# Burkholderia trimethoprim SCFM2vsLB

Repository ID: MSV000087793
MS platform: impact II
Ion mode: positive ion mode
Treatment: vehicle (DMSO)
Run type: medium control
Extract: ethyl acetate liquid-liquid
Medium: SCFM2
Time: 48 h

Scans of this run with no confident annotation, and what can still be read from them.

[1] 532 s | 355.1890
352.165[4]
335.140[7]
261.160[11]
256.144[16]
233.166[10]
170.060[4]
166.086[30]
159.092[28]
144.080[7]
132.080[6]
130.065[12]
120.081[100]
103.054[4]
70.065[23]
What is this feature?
Small ions: 130.065 C9H8N+, 70.065 C4H8N+.

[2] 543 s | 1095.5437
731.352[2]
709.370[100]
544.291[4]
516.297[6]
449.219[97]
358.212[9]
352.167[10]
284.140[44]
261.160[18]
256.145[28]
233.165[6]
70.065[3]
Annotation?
C63H71N10O8+; most likely C63H70N10O8 as [M+H]+. No structure assigned. Estimated probability 0.75.
Peak formulas, by exact mass: 233.165 C14H21N2O+

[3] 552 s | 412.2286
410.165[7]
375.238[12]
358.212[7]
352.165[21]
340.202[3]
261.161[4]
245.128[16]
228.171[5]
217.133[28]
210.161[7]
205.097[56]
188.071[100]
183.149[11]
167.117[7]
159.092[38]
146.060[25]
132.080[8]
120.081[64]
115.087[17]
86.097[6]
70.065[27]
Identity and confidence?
Small ions: 115.087 C5H11N2O+, 86.097 C5H12N+, 70.065 C4H8N+.

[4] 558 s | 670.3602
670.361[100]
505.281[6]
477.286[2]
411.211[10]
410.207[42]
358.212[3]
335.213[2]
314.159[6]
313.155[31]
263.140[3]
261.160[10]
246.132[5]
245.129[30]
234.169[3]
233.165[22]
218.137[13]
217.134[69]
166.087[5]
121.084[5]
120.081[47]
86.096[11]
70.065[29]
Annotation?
[M+H]+ of C38H47N5O6; a weak lead is CC(C)CC(N)C(=O)NC(Cc1ccccc1)C(=O)N1CCCC1C(=O)NC(Cc1ccccc1)C(=O)NC(Cc1ccccc1)C(=O)O or something close to it. Likely class: Polypeptides. Estimated probability 0.52.
Peak formulas, by exact mass: 70.065 C4H8N+ | 86.096 C5H12N+ | 120.081 C8H10N+ | 166.087 C9H12NO2+ | 217.134 C13H17N2O+ | 233.165 C14H21N2O+ | 245.129 C14H17N2O2+ | 261.160 C15H21N2O2+ | 670.361 precursor
Structure candidates for C38H47N5O6 [M+H]+, most likely first: CC(C)CC(N)C(=O)NC(Cc1ccccc1)C(=O)N1CCCC1C(=O)NC(Cc1ccccc1)C(=O)NC(Cc1ccccc1)C(=O)O, p=0.37 | CCC(C)C(NC(=O)C(N)Cc1ccccc1)C(=O)N1CCCC1C(=O)NC(Cc1ccccc1)C(=O)NC(Cc1ccccc1)C(=O)O (in silico), p=0.05 | CC(C)CC(NC(=O)C(N)Cc1ccccc1)C(=O)N1CCCC1C(=O)NC(Cc1ccccc1)C(=O)NC(Cc1ccccc1)C(=O)O (in silico), p=0.03 | none of these, p=0.55

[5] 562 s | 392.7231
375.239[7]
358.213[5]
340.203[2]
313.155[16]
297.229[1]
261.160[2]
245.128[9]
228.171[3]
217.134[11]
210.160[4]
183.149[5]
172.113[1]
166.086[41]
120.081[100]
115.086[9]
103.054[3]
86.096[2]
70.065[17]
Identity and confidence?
Small ions: 115.086 C5H11N2O+, 70.065 C4H8N+.

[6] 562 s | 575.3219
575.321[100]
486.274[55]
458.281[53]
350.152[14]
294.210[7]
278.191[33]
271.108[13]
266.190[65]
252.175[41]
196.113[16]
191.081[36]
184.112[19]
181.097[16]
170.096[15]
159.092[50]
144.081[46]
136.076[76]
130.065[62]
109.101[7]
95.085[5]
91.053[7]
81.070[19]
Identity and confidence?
[M+H]+ of C33H42N4O5; a weak lead is CC(C)=CCCC(C)=CCC12CC(C(=O)NC(C)C(=O)O)N(C(=O)C(N)Cc3ccc(O)cc3)C1Nc1ccccc12 or something close to it. Likely class: Carboxylic acids and derivatives. Estimated probability 0.50.
Peak formulas, by exact mass: 81.070 C6H9+ | 91.053 C7H7+ | 95.085 C7H11+ | 109.101 C8H13+ | 130.065 C9H8N+ | 136.076 C8H10NO+ | 144.081 C10H10N+ | 159.092 C10H11N2+ | 170.096 C12H12N+ | 181.097 C9H13N2O2+ | 184.112 C13H14N+ | 191.081 C10H11N2O2+ | 196.113 C14H14N+ | 252.175 C18H22N+ | 266.190 C19H24N+ | 271.108 C15H15N2O3+ | 278.191 C20H24N+ | 350.152 C20H20N3O3+ | 458.281 C29H36N3O2+ | 486.274 C30H36N3O3+ | 575.321 precursor
Structure candidates for C33H42N4O5 [M+H]+, most likely first: CC(C)=CCCC(C)=CCC12CC(C(=O)NC(C)C(=O)O)N(C(=O)C(N)Cc3ccc(O)cc3)C1Nc1ccccc12, p=0.50 | CC(C)=CCCC(C)=CCC12CC(C(=O)NC(Cc3ccc(O)cc3)C(=O)NC(C)C(=O)O)NC1Nc1ccccc12 (in silico), p=0.05 | none of these, p=0.45

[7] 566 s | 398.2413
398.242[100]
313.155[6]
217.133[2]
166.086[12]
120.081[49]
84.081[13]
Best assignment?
[M+Na]+ of C21H33N3O3; best candidate, uncertain: CC(C)(C)C(=O)Nc1cc(NC(=O)C(C)(C)C)cc(NC(=O)C(C)(C)C)c1. This ion alone may not settle the call. Estimated probability 0.56.
Peak formulas, by exact mass: 84.081 C5H10N+ | 120.081 C8H10N+ | 166.086 C9H12NO2+ | 398.242 precursor

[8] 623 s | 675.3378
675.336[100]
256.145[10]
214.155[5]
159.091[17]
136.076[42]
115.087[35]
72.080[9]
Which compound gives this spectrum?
Small ions: 115.087 C5H11N2O+, 72.080 C4H10N+.

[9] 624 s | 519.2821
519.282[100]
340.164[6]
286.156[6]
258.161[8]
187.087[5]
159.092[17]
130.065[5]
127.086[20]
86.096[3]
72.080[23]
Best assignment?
Small ions: 86.096 C5H12N+, 72.080 C4H10N+.

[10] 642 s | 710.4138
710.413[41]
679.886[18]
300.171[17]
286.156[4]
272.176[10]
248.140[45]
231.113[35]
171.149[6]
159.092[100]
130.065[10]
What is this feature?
Unknown.

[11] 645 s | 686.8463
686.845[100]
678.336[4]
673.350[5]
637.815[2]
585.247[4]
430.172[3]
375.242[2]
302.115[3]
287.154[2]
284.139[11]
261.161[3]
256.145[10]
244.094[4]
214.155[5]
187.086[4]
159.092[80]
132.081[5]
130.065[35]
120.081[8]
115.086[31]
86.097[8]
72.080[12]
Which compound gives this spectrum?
Small ions: 132.081 C9H10N+, 115.086 C5H11N2O+, 86.097 C5H12N+, 72.080 C4H10N+.

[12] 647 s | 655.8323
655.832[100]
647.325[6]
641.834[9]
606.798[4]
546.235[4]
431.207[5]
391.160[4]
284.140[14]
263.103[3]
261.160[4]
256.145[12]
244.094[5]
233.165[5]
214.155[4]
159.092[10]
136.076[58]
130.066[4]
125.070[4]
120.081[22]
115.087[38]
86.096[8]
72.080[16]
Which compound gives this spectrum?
Small ions: 130.066 C9H8N+, 115.087 C5H11N2O+, 86.096 C5H12N+, 72.080 C4H10N+.

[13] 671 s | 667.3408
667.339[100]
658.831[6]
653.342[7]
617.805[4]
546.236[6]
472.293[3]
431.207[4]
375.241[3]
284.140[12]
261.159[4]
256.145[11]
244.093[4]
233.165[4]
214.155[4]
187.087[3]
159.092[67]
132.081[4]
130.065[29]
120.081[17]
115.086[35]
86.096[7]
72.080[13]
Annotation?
Small ions: 115.086 C5H11N2O+, 86.096 C5H12N+, 72.080 C4H10N+.

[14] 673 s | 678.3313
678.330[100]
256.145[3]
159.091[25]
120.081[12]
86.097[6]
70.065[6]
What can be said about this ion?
Small ions: 86.097 C5H12N+, 70.065 C4H8N+.

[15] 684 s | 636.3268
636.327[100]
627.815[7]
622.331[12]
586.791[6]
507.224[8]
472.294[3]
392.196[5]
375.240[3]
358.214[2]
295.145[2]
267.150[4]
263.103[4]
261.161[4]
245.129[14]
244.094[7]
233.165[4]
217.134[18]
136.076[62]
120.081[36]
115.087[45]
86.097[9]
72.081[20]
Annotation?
Small ions: 115.087 C5H11N2O+, 86.097 C5H12N+, 72.081 C4H10N+.

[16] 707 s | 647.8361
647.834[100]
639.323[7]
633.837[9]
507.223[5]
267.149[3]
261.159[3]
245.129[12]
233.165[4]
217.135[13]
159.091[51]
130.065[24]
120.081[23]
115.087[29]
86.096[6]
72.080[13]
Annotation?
Small ions: 115.087 C5H11N2O+, 86.096 C5H12N+, 72.080 C4H10N+.

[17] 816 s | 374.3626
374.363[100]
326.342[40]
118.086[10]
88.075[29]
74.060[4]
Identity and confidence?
[M+H]+ of C22H47NO3; a weak lead is N,N-bis(2-hydroxyethyl)octadecan-1-amine oxide, CCCCCCCCCCCCCCCCCC[N+]([O-])(CCO)CCO or something close to it. Likely class: Organonitrogen compounds. Estimated probability 0.57.
Peak formulas, by exact mass: 74.060 C3H8NO+ | 88.075 C4H10NO+ | 118.086 C5H12NO2+ | 326.342 C21H44NO+ | 374.363 precursor
Structure candidates for C22H47NO3 [M+H]+, most likely first: N,N-bis(2-hydroxyethyl)octadecan-1-amine oxide, CCCCCCCCCCCCCCCCCC[N+]([O-])(CCO)CCO, p=0.57 | none of these, p=0.43

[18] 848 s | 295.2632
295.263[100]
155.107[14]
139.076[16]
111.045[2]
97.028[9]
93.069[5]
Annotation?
Best ion formula, uncertain: C19H35O2+. Estimated probability 0.59.
Peak formulas, by exact mass: 93.069 C7H9+ | 97.028 C5H5O2+ | 111.045 C6H7O2+ | 139.076 C8H11O2+ | 155.107 C9H15O2+ | 295.263 precursor

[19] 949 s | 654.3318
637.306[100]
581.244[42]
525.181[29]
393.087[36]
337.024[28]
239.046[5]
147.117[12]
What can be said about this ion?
[M+NH4]+ of C33H50O8P2; best candidate, uncertain: CC(C)(C)c1ccc(OP2(=O)OCC3(CO2)COP(=O)(Oc2ccc(C(C)(C)C)cc2C(C)(C)C)OC3)c(C(C)(C)C)c1. Likely class: Organic phosphoric acids and derivatives. Estimated probability 0.66.
Peak formulas, by exact mass: 147.117 C11H15+ | 393.087 C15H23O8P2+ | 525.181 C25H35O8P2+ | 581.244 C29H43O8P2+ | 637.306 C33H51O8P2+
Structure candidates for C33H50O8P2 [M+NH4]+, most likely first: CC(C)(C)c1ccc(OP2(=O)OCC3(CO2)COP(=O)(Oc2ccc(C(C)(C)C)cc2C(C)(C)C)OC3)c(C(C)(C)C)c1, p=0.66 | none of these, p=0.34

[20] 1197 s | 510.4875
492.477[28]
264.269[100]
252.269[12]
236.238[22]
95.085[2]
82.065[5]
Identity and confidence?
A weak lead: Cer 32:1;O2, C32H63NO3, [M+H]+. Estimated probability 0.56.
Peak formulas, by exact mass: 82.065 C5H8N+ | 236.238 C16H30N+ | 252.269 C17H34N+ | 264.269 C18H34N+ | 492.477 C32H62NO2+
